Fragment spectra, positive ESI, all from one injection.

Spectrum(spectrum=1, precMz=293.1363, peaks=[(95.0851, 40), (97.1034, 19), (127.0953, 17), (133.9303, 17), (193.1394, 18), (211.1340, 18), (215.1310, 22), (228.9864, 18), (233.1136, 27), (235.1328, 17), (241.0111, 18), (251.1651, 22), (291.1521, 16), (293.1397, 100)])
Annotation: Mass differences fit C2H4O2 to 233.1136. Formula: undetermined. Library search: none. RT = 3.0 min

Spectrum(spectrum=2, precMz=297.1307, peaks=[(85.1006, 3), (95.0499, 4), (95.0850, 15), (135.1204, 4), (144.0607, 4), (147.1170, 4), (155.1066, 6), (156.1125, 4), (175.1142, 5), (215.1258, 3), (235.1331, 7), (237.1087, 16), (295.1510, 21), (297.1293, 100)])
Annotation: Likely formula C13H22O6 ([M+Na]+, ion C13H22NaO6+). A better scan would help confirm this. Confidence 0.72. RT = 3.1 min.
Candidates for C13H22O6 [M+Na]+, with the chance of each: 4,7-diacetyloxyheptyl acetate, CC(=O)OCCCC(CCCOC(C)=O)OC(C)=O (0.10); none of these (0.90)
Peaks: 297.1293 precursor; 237.1087 C11H18NaO4+ (C2H4O2 lost); 235.1331 C12H20NaO3+ (CH2O3 lost); 155.1066 C9H15O2+ (C4H7NaO4 lost); 147.1170 C11H15+ (C2H7NaO6 lost); 95.0499 C6H7O+; 85.1006 C6H13+

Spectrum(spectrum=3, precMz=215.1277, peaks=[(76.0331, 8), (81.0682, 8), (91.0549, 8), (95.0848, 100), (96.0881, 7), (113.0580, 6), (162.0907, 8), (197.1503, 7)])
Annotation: Likely formula C11H18O4 ([M+H]+, ion C11H19O4+). Confidence 0.84. RT = 3.1 min.
Candidates for C11H18O4 [M+H]+, with the chance of each: [2-(acetyloxymethyl)cyclopentyl]methyl acetate, CC(=O)OCC1CCCC1COC(C)=O (0.10); [1-(acetyloxymethyl)cyclopentyl]methyl acetate, CC(=O)OCC1(COC(C)=O)CCCC1 (0.06); [(1R,2R)-2-acetyloxycycloheptyl] acetate, CC(=O)OC1CCCCCC1OC(C)=O (0.03); none of these (0.81)
Peaks: 113.0580 C6H9O2+ (C5H10O2 lost); 95.0848 C7H11+ (C4H8O4 lost); 91.0549 C7H7+ (C4H12O4 lost); 81.0682 C6H9+ (C5H10O4 lost)

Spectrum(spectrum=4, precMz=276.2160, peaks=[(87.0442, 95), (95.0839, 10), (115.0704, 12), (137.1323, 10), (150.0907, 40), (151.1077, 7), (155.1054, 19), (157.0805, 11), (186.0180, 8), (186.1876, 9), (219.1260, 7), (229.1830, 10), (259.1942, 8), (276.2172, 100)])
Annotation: Ion formula probably C14H30NO4+. A better scan would help confirm this. Confidence 0.78. RT = 3.1 min.
Peaks: 276.2172 precursor; 186.1876 C11H24NO+ (C3H6O3 lost); 150.0907 C9H12NO+ (C5H18O3 lost); 137.1323 C10H17+ (C4H13NO4 lost); 95.0839 C7H11+ (C7H19NO4 lost); 87.0442 C4H7O2+ (C10H23NO2 lost)

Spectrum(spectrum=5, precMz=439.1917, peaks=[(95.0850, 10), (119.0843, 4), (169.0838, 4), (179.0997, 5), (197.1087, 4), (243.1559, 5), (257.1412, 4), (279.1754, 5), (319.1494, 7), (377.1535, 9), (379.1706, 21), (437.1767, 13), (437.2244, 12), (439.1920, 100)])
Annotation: Ion formula probably C20H32NaO9+. A better scan would help confirm this. Confidence 0.80. RT = 3.1 min.
Peaks: 439.1920 precursor; 379.1706 C18H28NaO7+ (C2H4O2 lost); 377.1535 C18H26NaO7+ (C2H6O2 lost); 319.1494 C16H24NaO5+ (C4H8O4 lost); 257.1412 C13H21O5+ (C7H11NaO4 lost); 243.1559 C11H24NaO4+ (C9H8O5 lost); 169.0838 C7H14NaO3+

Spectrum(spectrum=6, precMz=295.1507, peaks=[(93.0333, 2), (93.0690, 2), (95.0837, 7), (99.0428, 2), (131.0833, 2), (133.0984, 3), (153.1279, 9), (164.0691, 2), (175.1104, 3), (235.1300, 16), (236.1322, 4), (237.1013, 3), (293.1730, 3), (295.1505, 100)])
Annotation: Likely formula C14H24O5 ([M+Na]+, ion C14H24NaO5+). A better scan would help confirm this. Confidence 0.89. RT = 3.1 min.
Peaks: 295.1505 precursor; 235.1300 C12H20NaO3+ (C2H4O2 lost); 153.1279 C10H17O+ (C4H7NaO4 lost); 93.0333 C6H5O+

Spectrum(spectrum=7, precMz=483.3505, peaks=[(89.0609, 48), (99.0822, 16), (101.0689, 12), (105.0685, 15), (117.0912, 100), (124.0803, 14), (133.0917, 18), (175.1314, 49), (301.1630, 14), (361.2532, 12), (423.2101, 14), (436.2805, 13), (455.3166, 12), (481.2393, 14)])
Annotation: Likely PPG (8), CC(O)COC(C)COC(C)COC(C)COC(C)COC(C)COC(C)COC(C)CO (C24H50O9, [M+H]+). Confidence 0.79. RT = 3.1 min.
Candidates for C24H50O9 [M+H]+, with the chance of each: PPG (8), CC(O)COC(C)COC(C)COC(C)COC(C)COC(C)COC(C)COC(C)CO (0.79); none of these (0.21)
Peaks: 455.3166 C22H47O9+ (C2H4 lost); 175.1314 C9H19O3+; 117.0912 C6H13O2+; 105.0685 C8H9+; 99.0822 C6H11O+; 89.0609 C4H9O2+ from *COC(C)CO

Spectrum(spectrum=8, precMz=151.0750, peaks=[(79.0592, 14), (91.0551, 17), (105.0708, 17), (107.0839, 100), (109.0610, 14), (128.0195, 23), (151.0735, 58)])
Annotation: Mass differences fit CH2O2 to 105.0708, C2H4O2 to 91.0551. Tentative formulas, best first: C9H11O2+, score 0.79. The first would be C9H10O2 as [M+H]+. Assuming C9H11O2+: fragment formulas: 107.0839 C8H11+, 105.0708 C8H9+, 91.0551 C7H7+. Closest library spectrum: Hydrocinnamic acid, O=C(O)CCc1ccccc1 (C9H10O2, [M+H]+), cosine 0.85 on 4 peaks; too weak to name it. RT = 3.1 min

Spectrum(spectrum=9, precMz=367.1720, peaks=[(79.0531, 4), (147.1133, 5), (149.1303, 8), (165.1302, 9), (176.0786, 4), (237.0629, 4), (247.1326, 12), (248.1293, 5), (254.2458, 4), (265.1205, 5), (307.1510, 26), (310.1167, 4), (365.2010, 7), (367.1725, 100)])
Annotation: Ion formula probably C17H28NaO7+. A better scan would help confirm this. RT = 3.1 min

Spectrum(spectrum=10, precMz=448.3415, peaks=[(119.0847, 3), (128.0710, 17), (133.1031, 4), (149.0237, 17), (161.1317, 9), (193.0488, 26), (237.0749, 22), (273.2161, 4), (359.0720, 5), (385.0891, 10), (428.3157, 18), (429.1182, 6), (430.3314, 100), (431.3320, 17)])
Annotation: Ion formula probably C27H46NO4+. A better scan would help confirm this. Confidence 0.82. RT = 3.1 min.
Peaks: 430.3314 C27H44NO3+ (H2O lost); 193.0488 C10H9O4+; 161.1317 C12H17+; 149.0237 C8H5O3+; 128.0710 C6H10NO2+

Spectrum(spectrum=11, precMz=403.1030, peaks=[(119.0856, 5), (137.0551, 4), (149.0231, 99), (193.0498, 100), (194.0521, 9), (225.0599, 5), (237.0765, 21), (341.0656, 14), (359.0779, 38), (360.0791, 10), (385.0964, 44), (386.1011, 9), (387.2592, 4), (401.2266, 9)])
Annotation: Likely formula C20H18O9 ([M+H]+, ion C20H19O9+). Confidence 0.81. RT = 3.2 min.
Candidates for C20H18O9 [M+H]+, with the chance of each: O=C(O)c1ccc(C(=O)OCCOC(=O)c2ccc(C(=O)OCCO)cc2)cc1 (0.48); O=C(O)c1ccc(C(=O)OCCOCCOC(=O)c2ccc(C(=O)O)cc2)cc1 (0.07); O=C(O)c1ccccc1C(=O)OCCOCCOC(=O)c1ccccc1C(=O)O (0.05); none of these (0.40)
Peaks: 385.0964 C20H17O8+ (H2O lost); 359.0779 C18H15O8+ (C2H4O lost); 341.0656 C18H13O7+ (C2H6O2 lost); 237.0765 C12H13O5+ (C8H6O4 lost); 193.0498 C10H9O4+; 149.0231 C8H5O3+; 119.0856 C9H11+

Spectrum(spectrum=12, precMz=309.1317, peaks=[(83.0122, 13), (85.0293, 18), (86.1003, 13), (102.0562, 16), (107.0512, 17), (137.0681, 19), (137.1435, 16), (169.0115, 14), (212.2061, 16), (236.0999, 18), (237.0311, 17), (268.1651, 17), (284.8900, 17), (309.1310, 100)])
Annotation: Ion formula probably C14H22NaO6+. A better scan would help confirm this. RT = 3.2 min

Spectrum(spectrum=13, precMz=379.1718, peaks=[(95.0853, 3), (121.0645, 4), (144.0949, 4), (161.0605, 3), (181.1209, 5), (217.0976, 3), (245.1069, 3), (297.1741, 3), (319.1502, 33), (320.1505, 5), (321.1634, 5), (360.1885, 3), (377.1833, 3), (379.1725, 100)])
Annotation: Ion formula probably C18H28NaO7+. A better scan would help confirm this. Confidence 0.81. RT = 3.2 min.
Peaks: 379.1725 precursor; 319.1502 C16H24NaO5+ (C2H4O2 lost); 161.0605 C10H9O2+; 121.0645 C8H9O+; 95.0853 C7H11+

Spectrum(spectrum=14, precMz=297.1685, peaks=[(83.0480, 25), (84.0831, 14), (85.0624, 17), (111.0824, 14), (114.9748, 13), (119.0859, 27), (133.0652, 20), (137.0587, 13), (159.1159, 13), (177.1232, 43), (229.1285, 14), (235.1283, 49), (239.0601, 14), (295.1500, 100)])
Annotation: Ion formula probably C16H25O5+. A better scan would help confirm this. Some main peaks are unassigned, so the spectrum may be mixed. RT = 3.2 min

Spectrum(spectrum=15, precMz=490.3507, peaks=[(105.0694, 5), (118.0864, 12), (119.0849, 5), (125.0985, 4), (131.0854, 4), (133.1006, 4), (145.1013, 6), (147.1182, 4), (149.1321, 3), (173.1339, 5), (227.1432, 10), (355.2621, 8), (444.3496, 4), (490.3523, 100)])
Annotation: Ion formula probably C29H48NO5+. Confidence 0.83. RT = 3.2 min.
Peaks: 490.3523 precursor; 444.3496 C28H46NO3+ (CH2O2 lost); 355.2621 C24H35O2+ (C5H13NO3 lost); 227.1432 C16H19O+; 173.1339 C13H17+; 149.1321 C11H17+; 147.1182 C11H15+; 145.1013 C11H13+; 133.1006 C10H13+; 131.0854 C10H11+; 119.0849 C9H11+; 118.0864 C5H12NO2+; 105.0694 C8H9+

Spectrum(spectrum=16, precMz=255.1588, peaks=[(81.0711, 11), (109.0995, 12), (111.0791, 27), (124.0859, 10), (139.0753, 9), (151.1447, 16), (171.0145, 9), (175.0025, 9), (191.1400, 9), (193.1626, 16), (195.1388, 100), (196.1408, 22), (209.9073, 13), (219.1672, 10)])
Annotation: Likely formula C14H22O4 ([M+H]+, ion C14H23O4+). A better scan would help confirm this. Confidence 0.83. RT = 3.2 min.
Peaks: 195.1388 C12H19O2+ (C2H4O2 lost); 139.0753 C8H11O2+ (C6H12O2 lost); 111.0791 C7H11O+ (C7H12O3 lost); 109.0995 C8H13+ (C6H10O4 lost); 81.0711 C6H9+ (C8H14O4 lost)

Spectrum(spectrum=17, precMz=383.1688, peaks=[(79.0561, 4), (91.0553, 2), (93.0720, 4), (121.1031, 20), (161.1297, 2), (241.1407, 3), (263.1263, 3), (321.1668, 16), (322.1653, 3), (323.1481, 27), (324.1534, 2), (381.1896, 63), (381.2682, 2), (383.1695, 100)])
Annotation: Likely formula C17H28O8 ([M+Na]+, ion C17H28NaO8+). RT = 3.2 min

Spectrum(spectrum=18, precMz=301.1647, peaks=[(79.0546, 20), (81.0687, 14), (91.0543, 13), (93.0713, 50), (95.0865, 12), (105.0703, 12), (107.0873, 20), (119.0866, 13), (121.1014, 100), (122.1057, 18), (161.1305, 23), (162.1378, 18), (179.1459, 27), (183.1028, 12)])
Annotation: Likely formula C15H24O6 ([M+H]+, ion C15H25O6+). Confidence 0.84. RT = 3.3 min.
Peaks: 183.1028 C10H15O3+ (C5H10O3 lost); 121.1014 C9H13+ (C6H12O6 lost); 119.0866 C9H11+ (C6H14O6 lost); 107.0873 C8H11+ (C7H14O6 lost); 105.0703 C8H9+ (C7H16O6 lost); 95.0865 C7H11+; 93.0713 C7H9+; 91.0543 C7H7+; 81.0687 C6H9+; 79.0546 C6H7+

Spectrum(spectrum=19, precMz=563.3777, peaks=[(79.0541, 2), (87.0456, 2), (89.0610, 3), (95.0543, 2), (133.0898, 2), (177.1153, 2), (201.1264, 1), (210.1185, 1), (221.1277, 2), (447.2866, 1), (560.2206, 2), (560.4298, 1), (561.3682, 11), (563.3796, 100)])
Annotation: Low-mass fragments fit 89.0610 C4H9O2+, 87.0456 C4H7O2+. Often a marker: 89.0610 (polyethylene glycol unit); isomers are possible. Formula: undetermined. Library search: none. RT = 3.3 min

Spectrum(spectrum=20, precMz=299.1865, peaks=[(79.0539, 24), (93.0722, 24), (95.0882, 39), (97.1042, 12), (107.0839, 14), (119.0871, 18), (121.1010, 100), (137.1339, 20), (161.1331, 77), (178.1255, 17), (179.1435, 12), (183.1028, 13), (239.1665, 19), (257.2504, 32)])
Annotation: Ion formula probably C16H27O5+. Confidence 0.86. RT = 3.3 min.
Candidates for C16H26O5 [M+H]+, with the chance of each: Artemether, COC1OC2OC3(C)CCC4C(C)CCC(C1C)C24OO3 (0.35); COC1OC(OC(C)=O)C23OCCC2C(C)CCC3C1C (0.14); CC1(C)OC2CCC3(C)OC(=O)OCC3C2(C)CCC1O (0.06); none of these (0.45)
Peaks: 239.1665 C14H23O3+ (C2H4O2 lost); 183.1028 C10H15O3+ (C6H12O2 lost); 179.1435 C12H19O+ (C4H8O4 lost); 161.1331 C12H17+ (C4H10O5 lost); 137.1339 C10H17+ (C6H10O5 lost); 121.1010 C9H13+ (C7H14O5 lost); 119.0871 C9H11+ (C7H16O5 lost); 107.0839 C8H11+ (C8H16O5 lost); 79.0539 C6H7+

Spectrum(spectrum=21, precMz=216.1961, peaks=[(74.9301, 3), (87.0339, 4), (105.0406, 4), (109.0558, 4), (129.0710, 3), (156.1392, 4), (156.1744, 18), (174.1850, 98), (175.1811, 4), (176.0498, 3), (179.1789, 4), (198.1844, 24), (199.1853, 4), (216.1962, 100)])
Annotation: Likely formula C12H25NO2 ([M+H]+, ion C12H26NO2+). A better scan would help confirm this. Confidence 0.92. RT = 3.3 min.
Candidates for C12H25NO2 [M+H]+, with the chance of each: CC(=O)NCCCCCCCCCCO (in silico) (0.13); CCCCCCCCN(CCO)C(C)=O (in silico) (0.04); none of these (0.83)
Peaks: 216.1962 precursor; 198.1844 C12H24NO+ (H2O lost); 174.1850 C10H24NO+ (C2H2O lost); 156.1744 C10H22N+ (C2H4O2 lost)

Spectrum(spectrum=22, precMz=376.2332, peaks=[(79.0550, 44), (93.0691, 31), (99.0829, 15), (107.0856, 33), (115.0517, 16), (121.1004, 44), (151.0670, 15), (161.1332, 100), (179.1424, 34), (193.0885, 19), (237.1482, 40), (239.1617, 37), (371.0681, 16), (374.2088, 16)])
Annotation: Ion formula probably C18H34NO7+. Confidence 0.87. RT = 3.3 min.
Peaks: 239.1617 C14H23O3+ (C4H11NO4 lost); 179.1424 C12H19O+ (C6H15NO6 lost); 161.1332 C12H17+; 121.1004 C9H13+; 107.0856 C8H11+; 93.0691 C7H9+; 79.0550 C6H7+

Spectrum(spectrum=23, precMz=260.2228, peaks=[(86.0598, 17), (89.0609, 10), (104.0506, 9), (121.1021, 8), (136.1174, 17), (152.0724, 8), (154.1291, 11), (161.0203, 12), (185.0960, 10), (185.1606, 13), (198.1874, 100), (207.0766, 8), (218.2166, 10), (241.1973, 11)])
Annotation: Ion formula probably C14H30NO3+. A better scan would help confirm this. Confidence 0.78. RT = 3.3 min.
Candidates for C14H29NO3 [M+H]+, with the chance of each: N-[2-(2-hydroxyethoxy)ethyl]decanamide, CCCCCCCCCC(=O)NCCOCCO (0.12); none of these (0.88)
Peaks: 198.1874 C12H24NO+ (C2H6O2 lost); 121.1021 C9H13+ (C5H17NO3 lost); 86.0598 C4H8NO+ (C10H22O2 lost)

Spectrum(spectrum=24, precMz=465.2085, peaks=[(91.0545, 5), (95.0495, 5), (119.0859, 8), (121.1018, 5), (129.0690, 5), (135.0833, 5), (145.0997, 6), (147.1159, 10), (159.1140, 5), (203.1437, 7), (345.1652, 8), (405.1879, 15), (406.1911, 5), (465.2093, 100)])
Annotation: Ion formula probably C22H34NaO9+. A better scan would help confirm this. Confidence 0.78. RT = 3.3 min.
Peaks: 465.2093 precursor; 405.1879 C20H30NaO7+ (C2H4O2 lost); 345.1652 C18H26NaO5+ (C4H8O4 lost); 203.1437 C14H19O+; 121.1018 C9H13+; 119.0859 C9H11+; 95.0495 C6H7O+; 91.0545 C7H7+

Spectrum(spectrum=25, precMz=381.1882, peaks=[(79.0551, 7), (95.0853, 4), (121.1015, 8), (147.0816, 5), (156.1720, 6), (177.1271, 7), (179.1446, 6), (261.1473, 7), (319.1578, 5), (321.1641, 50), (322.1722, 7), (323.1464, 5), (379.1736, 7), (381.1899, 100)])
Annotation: Likely formula C18H30O7 ([M+Na]+, ion C18H30NaO7+). A better scan would help confirm this. Confidence 0.92. RT = 3.4 min.
Peaks: 381.1899 precursor; 321.1641 C16H26NaO5+ (C2H4O2 lost); 179.1446 C12H19O+; 147.0816 C10H11O+; 121.1015 C9H13+; 95.0853 C7H11+; 79.0551 C6H7+

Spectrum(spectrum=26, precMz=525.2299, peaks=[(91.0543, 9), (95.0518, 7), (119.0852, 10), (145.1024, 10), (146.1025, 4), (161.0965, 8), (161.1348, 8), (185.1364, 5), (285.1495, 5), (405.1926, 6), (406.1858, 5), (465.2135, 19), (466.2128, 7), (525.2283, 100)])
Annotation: Ion formula probably C24H38NaO11+. Confidence 0.59. RT = 3.4 min.
Peaks: 525.2283 precursor; 161.0965 C11H13O+; 145.1024 C11H13+; 119.0852 C9H11+; 91.0543 C7H7+

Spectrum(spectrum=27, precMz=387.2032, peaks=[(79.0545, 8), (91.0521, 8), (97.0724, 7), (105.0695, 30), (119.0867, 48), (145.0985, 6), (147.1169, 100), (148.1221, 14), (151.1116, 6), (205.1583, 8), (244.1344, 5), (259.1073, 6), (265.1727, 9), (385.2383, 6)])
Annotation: Likely formula C19H30O8 ([M+H]+, ion C19H31O8+). A better scan would help confirm this. Confidence 0.75. RT = 3.4 min.
Candidates for C19H30O8 [M+H]+, with the chance of each: Citroside A, CC(=O)C=C=C1C(C)(C)CC(O)CC1(C)OC1OC(CO)C(O)C(O)C1O (0.28); CC(=O)C1OC1C1=C(C)CC(OC2OC(CO)C(O)C(O)C2O)CC1(C)C (0.04); none of these (0.68)
Peaks: 205.1583 C14H21O+ (C5H10O7 lost); 151.1116 C10H15O+; 147.1169 C11H15+; 119.0867 C9H11+; 105.0695 C8H9+; 79.0545 C6H7+

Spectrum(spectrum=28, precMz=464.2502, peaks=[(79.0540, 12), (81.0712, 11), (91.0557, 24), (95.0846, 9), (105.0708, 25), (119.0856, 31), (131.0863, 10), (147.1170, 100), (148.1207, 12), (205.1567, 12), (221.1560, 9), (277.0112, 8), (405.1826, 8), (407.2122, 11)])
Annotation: [M+NH4]+ of C21H34O10; probably CC(=CCC(COC1OC(CO)C(O)C(O)C1O)C(C)C(=O)O)CC1CC(C)C(=O)O1 or a near isomer. Confidence 0.82. RT = 3.4 min.
Candidates for C21H34O10 [M+NH4]+, with the chance of each: CC(=CCC(COC1OC(CO)C(O)C(O)C1O)C(C)C(=O)O)CC1CC(C)C(=O)O1 (0.82); none of these (0.18)
Peaks: 221.1560 C14H21O2+; 205.1567 C14H21O+; 147.1170 C11H15+; 131.0863 C10H11+; 119.0856 C9H11+; 105.0708 C8H9+; 95.0846 C7H11+; 91.0557 C7H7+; 81.0712 C6H9+; 79.0540 C6H7+

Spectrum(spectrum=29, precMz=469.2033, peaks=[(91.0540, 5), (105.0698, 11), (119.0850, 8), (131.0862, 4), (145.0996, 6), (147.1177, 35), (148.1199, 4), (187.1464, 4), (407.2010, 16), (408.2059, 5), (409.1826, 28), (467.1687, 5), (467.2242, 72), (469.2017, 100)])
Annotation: Ion formula probably C21H34NaO10+. This ion alone may not settle the call. Confidence 0.81. RT = 3.4 min.
Peaks: 469.2017 precursor; 409.1826 C19H30NaO8+ (C2H4O2 lost); 407.2010 C20H32NaO7+ (CH2O3 lost); 147.1177 C11H15+; 131.0862 C10H11+; 105.0698 C8H9+; 91.0540 C7H7+

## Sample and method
Sample origin: Homo sapiens
Instrument: maXis
Study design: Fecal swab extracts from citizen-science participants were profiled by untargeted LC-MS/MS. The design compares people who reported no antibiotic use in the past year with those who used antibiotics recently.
Sample: method: RP C18 LC-MS/MS positive, maXis qTOF; material: feces (swab extract); extract: 90% ethanol
Title: AMG 500 antibiotics 09222016
Repository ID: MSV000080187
